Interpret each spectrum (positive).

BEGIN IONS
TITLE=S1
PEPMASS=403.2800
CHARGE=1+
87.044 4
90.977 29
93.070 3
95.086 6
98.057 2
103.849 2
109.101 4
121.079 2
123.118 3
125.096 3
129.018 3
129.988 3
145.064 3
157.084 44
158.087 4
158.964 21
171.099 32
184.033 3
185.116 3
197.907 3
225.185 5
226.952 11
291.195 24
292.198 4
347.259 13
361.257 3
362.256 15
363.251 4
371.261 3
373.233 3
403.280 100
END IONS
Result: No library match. No confident formula. Low-mass fragments fit 123.118 C9H15+, 109.101 C8H13+, 95.086 C7H11+, 93.070 C7H9+, 87.044 C4H7O2+. RT 674 s.

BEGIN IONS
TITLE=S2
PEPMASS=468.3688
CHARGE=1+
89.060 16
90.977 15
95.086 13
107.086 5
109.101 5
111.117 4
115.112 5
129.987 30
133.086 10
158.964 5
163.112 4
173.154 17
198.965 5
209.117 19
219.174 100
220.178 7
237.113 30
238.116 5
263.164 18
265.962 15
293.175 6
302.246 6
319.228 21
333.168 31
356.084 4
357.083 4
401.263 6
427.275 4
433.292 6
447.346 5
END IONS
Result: Best ion formula, uncertain: C27H50NO5+. Estimated probability 0.80. RT 677 s.
Candidates for C27H46O5 [M+NH4]+, with the chance of each: CC(CCCC(C)C1CCC2C3CCC4CC(O)(O)C(O)CC4(C)C3CCC12C)C(=O)O, p=0.10 | not listed, p=0.90
Peak assignments: 237.113: C13H17O4+ | 219.174: C15H23O+ | 209.117: C12H17O3+ | 173.154: C10H21O2+ | 163.112: C11H15O+ | 115.112: C7H15O+ | 111.117: C8H15+ | 109.101: C8H13+ | 107.086: C8H11+ | 95.086: C7H11+

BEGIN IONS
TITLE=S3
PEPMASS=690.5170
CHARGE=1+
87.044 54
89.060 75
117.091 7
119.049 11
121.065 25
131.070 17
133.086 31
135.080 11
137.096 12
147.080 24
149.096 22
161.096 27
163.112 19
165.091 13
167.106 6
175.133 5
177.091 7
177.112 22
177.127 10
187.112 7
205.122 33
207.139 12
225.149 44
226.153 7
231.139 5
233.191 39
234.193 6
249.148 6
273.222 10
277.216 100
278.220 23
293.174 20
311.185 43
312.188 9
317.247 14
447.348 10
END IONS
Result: C37H72NO10+; most likely C37H68O10 as [M+NH4]+. No structure assigned. Estimated probability 0.89. RT 665 s.
Peak assignments: 317.247: C21H33O2+ | 311.185: C17H27O5+ | 293.174: C17H25O4+ | 277.216: C18H29O2+ | 273.222: C19H29O+ | 249.148: C15H21O3+ | 233.191: C16H25O+ | 231.139: C15H19O2+ | 225.149: C13H21O3+ | 207.139: C13H19O2+ | 205.122: C13H17O2+ | 187.112: C13H15O+ | 177.127: C12H17O+ | 177.091: C11H13O2+ | 175.133: C9H19O3+ | 167.106: C10H15O2+ | 165.091: C10H13O2+ | 163.112: C11H15O+ | 161.096: C11H13O+ | 149.096: C10H13O+ | 147.080: C10H11O+ | 137.096: C9H13O+ | 135.080: C9H11O+ | 131.070: C6H11O3+ | 121.065: C8H9O+ | 119.049: C8H7O+ | 117.091: C6H13O2+ | 87.044: C4H7O2+

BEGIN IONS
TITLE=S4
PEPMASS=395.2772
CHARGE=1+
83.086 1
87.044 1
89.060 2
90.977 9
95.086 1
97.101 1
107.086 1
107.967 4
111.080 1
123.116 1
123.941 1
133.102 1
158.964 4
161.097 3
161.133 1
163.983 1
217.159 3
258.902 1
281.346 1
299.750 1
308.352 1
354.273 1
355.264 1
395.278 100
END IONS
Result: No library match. No confident formula. Low-mass fragments fit 161.133 C12H17+, 133.102 C10H13+, 123.116 C9H15+, 107.086 C8H11+, 97.101 C7H13+, 95.086 C7H11+, 89.060 C4H9O2+, 87.044 C4H7O2+, 83.086 C6H11+. Commonly read as 89.060 (polyethylene glycol unit), though other structures fit. RT 678 s.

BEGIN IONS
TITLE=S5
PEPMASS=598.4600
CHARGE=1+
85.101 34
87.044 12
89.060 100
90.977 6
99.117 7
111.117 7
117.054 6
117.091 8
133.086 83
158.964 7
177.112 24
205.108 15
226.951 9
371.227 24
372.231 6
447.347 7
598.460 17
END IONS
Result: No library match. No confident formula. Low-mass fragments fit 117.054 C5H9O3+, 111.117 C8H15+, 99.117 C7H15+, 89.060 C4H9O2+, 87.044 C4H7O2+, 85.101 C6H13+. Commonly read as 89.060 (polyethylene glycol unit), though other structures fit. RT 666 s.

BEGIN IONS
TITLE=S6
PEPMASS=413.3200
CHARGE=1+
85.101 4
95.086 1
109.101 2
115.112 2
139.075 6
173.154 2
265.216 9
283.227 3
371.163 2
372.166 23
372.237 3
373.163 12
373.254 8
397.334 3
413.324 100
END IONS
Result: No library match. No confident formula. Low-mass fragments fit 173.154 C10H21O2+, 109.101 C8H13+, 95.086 C7H11+, 85.101 C6H13+. RT 678 s.

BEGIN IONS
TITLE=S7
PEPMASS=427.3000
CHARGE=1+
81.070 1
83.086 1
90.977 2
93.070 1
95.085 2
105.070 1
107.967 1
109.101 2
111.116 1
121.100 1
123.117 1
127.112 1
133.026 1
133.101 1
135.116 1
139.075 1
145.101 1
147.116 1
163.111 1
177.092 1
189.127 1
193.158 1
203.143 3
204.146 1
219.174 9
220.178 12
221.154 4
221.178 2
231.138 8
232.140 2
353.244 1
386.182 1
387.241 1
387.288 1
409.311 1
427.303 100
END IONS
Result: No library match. No confident formula. Low-mass fragments fit 147.116 C11H15+, 145.101 C11H13+, 135.116 C10H15+, 123.117 C9H15+, 111.116 C8H15+, 109.101 C8H13+, 95.085 C7H11+, 93.070 C7H9+, 83.086 C6H11+, 81.070 C6H9+. RT 677 s.

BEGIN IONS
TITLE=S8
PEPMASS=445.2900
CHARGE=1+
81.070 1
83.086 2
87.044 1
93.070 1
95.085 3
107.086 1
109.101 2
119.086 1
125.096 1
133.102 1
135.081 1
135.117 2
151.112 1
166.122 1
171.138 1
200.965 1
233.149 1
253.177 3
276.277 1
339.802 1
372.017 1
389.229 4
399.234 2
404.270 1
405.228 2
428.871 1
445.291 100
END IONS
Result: Best ion formula, uncertain: C25H42NaO5+. This ion alone may not settle the call. Estimated probability 0.64. RT 674 s.
Peak assignments: 445.291: C25H42NaO5+ precursor | 389.229: C21H34NaO5+ loss of C4H8 | 253.177: C13H26NaO3+ loss of C12H16O2 | 171.138: C10H19O2+ | 151.112: C10H15O+ | 135.117: C10H15+ | 135.081: C9H11O+ | 133.102: C10H13+ | 125.096: C8H13O+ | 119.086: C9H11+ | 109.101: C8H13+ | 107.086: C8H11+ | 95.085: C7H11+ | 93.070: C7H9+ | 87.044: C4H7O2+ | 83.086: C6H11+ | 81.070: C6H9+

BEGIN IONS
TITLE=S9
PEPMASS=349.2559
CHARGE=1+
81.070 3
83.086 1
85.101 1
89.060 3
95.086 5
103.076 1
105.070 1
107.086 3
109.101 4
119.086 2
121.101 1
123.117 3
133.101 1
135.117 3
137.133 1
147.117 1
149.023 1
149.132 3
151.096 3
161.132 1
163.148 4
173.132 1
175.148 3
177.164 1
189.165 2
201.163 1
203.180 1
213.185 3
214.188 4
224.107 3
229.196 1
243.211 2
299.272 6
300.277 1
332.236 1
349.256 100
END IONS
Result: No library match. No confident formula. Low-mass fragments fit 163.148 C12H19+, 161.132 C12H17+, 149.132 C11H17+, 147.117 C11H15+, 137.133 C10H17+, 135.117 C10H15+, 133.101 C10H13+, 123.117 C9H15+, 121.101 C9H13+, 119.086 C9H11+, 109.101 C8H13+, 107.086 C8H11+, 105.070 C8H9+, 95.086 C7H11+, 89.060 C4H9O2+, 85.101 C6H13+, 83.086 C6H11+, 81.070 C6H9+. Commonly read as 89.060 (polyethylene glycol unit), though other structures fit. RT 679 s.

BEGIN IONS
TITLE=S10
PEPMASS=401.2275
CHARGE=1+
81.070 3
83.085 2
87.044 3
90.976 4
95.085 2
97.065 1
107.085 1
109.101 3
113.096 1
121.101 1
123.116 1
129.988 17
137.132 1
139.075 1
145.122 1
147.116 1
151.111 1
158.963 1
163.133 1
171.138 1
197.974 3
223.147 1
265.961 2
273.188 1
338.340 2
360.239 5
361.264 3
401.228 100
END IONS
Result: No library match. No confident formula. Low-mass fragments fit 163.133 C8H19O3+, 123.116 C9H15+, 109.101 C8H13+, 107.085 C8H11+, 95.085 C7H11+, 87.044 C4H7O2+, 83.085 C6H11+, 81.070 C6H9+. RT 670 s.

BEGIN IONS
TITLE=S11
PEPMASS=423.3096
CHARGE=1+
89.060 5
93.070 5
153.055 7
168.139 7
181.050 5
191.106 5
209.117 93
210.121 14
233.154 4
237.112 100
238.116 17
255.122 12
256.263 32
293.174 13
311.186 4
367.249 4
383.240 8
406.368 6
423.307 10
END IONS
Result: C25H43O5+; most likely C25H42O5 as [M+H]+. No structure assigned. Estimated probability 0.72. RT 677 s.
Peak assignments: 423.307: C25H43O5+ precursor | 367.249: C21H35O5+ loss of C4H8 | 311.186: C17H27O5+ loss of C8H16 | 293.174: C17H25O4+ loss of C8H18O | 255.122: C13H19O5+ loss of C12H24 | 237.112: C13H17O4+ loss of C12H26O | 233.154: C15H21O2+ loss of C10H22O3 | 209.117: C12H17O3+ | 191.106: C12H15O2+ | 181.050: C9H9O4+ | 153.055: C8H9O3+ | 93.070: C7H9+

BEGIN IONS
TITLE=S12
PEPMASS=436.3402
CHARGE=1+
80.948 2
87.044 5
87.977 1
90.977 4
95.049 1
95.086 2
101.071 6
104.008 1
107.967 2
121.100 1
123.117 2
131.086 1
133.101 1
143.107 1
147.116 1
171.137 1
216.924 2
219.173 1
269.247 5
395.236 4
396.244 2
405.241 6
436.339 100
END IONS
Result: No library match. No confident formula. Low-mass fragments fit 147.116 C11H15+, 133.101 C10H13+, 131.086 C10H11+, 123.117 C9H15+, 101.071 C4H9N2O+, 95.086 C7H11+, 87.044 C4H7O2+. RT 675 s.

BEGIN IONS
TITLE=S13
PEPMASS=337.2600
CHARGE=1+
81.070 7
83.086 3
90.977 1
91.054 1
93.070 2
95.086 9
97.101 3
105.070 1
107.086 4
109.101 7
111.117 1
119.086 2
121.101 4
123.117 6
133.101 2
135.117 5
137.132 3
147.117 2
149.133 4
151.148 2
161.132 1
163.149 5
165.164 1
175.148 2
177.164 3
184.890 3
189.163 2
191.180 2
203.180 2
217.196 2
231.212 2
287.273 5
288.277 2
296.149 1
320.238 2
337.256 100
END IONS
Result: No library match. Formula candidates: C18H33N4O2+ (90% of fragment height). Low-mass fragments fit 165.164 C12H21+, 163.149 C12H19+, 161.132 C12H17+, 151.148 C11H19+, 149.133 C11H17+, 147.117 C11H15+, 137.132 C10H17+, 135.117 C10H15+, 133.101 C10H13+, 123.117 C9H15+, 121.101 C9H13+, 119.086 C9H11+, 111.117 C8H15+, 109.101 C8H13+, 107.086 C8H11+, 105.070 C8H9+, 97.101 C7H13+, 95.086 C7H11+, 93.070 C7H9+, 91.054 C7H7+, 83.086 C6H11+, 81.070 C6H9+. RT 677 s.

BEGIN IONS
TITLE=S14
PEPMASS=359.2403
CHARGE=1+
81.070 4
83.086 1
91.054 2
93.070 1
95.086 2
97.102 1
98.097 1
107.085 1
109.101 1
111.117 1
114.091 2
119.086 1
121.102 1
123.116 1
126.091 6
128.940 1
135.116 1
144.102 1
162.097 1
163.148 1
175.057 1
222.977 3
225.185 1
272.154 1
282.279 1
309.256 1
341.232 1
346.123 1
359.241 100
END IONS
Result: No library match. No confident formula. Low-mass fragments fit 163.148 C12H19+, 135.116 C10H15+, 121.102 C9H13+, 119.086 C9H11+, 111.117 C8H15+, 109.101 C8H13+, 107.085 C8H11+, 98.097 C6H12N+, 97.102 C7H13+, 95.086 C7H11+, 93.070 C7H9+, 91.054 C7H7+, 83.086 C6H11+, 81.070 C6H9+. Commonly read as 91.054 (benzyl or tropylium), though other structures fit. RT 674 s.

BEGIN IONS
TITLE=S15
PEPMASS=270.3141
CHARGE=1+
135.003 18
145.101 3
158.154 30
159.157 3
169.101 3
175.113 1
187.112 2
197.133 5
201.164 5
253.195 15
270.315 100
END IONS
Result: Best ion formula, uncertain: C18H40N+. This scan alone may not settle the call. RT 672 s.

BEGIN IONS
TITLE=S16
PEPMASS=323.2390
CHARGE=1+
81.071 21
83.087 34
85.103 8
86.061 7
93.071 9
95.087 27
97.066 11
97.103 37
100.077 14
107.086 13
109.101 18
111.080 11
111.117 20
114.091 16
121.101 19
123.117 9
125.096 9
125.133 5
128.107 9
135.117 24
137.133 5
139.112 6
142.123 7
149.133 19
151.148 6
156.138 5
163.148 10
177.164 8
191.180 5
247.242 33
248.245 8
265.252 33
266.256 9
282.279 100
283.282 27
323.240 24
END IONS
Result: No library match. No confident formula. Low-mass fragments fit 163.148 C12H19+, 151.148 C11H19+, 149.133 C11H17+, 137.133 C10H17+, 135.117 C10H15+, 125.133 C9H17+, 123.117 C9H15+, 121.101 C9H13+, 111.117 C8H15+, 109.101 C8H13+, 107.086 C8H11+. RT 674 s.

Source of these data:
Source given for the study: environmental samples
Acquired on: Q Exactive
Preparation in this study: Seawater extracted on PPL solid-phase cartridges, eluted with methanol; LC-MS/MS in positive mode on a Q Exactive.
Method: positive mode
Material: seawater dissolved organic matter
Extract: PPL solid-phase extraction
Dataset: Marine DOM Hawaii K-Bay Survey
Keywords: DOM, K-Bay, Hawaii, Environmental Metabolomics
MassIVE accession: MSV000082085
